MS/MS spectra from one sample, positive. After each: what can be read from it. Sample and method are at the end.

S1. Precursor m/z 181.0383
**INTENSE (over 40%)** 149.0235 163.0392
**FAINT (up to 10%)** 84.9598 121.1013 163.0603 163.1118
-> Reads as calcium adduct ion (CaC4H13O5+). tR 641 s.

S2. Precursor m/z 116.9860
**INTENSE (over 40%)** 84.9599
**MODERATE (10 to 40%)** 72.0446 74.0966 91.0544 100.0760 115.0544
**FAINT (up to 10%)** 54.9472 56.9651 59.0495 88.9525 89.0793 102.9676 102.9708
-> Reads as calcium adduct ion (CaC2H5O3+). tR 641 s.

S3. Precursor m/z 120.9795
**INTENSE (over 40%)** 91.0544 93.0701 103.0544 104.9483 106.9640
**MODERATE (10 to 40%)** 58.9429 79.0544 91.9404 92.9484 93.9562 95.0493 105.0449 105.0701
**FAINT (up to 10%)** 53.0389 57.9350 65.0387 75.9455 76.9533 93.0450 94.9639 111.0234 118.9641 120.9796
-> Reads as nickel adduct ion (NiC2H7O2+). tR 675 s.

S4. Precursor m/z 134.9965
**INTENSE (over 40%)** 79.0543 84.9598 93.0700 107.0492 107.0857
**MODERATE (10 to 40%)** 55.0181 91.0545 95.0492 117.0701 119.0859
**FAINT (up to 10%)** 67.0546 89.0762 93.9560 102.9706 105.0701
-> Small ions: 55.0181 C3H3O+. tR 683 s.

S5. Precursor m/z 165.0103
**INTENSE (over 40%)** 137.0155 [C8H6Cl+ (CO lost)]
**MODERATE (10 to 40%)** 104.9635 165.0105 [C9H6ClO+ precursor]
**FAINT (up to 10%)** 90.9479 119.0191 122.9741 150.9690
-> Best ion formula, uncertain: C9H6ClO+. tR 690 s.
Possible structures for C9H7ClO2 [M+H-H2O]+ (probability): 0.36 4-chlorocinnamic acid, O=C(O)C=Cc1ccc(Cl)cc1; 0.64 not listed

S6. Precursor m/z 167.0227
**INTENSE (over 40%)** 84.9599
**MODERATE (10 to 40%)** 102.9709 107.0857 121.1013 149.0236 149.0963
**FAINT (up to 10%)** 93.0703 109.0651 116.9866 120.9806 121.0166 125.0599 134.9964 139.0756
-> No confident match or formula. tR 700 s.

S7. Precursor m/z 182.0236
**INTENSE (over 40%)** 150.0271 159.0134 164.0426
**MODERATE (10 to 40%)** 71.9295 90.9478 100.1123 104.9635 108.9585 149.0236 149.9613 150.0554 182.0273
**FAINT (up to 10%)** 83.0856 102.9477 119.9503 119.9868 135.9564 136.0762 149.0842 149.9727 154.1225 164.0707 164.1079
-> Reads as iron adduct ion (FeC4H14O4+). This scan alone may not settle the call. tR 704 s.

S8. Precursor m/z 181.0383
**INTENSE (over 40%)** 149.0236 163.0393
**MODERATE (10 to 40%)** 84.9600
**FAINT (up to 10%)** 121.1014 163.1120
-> Reads as calcium adduct ion (CaC4H13O5+). tR 708 s.

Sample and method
MS platform: Q Exactive HF
Preparation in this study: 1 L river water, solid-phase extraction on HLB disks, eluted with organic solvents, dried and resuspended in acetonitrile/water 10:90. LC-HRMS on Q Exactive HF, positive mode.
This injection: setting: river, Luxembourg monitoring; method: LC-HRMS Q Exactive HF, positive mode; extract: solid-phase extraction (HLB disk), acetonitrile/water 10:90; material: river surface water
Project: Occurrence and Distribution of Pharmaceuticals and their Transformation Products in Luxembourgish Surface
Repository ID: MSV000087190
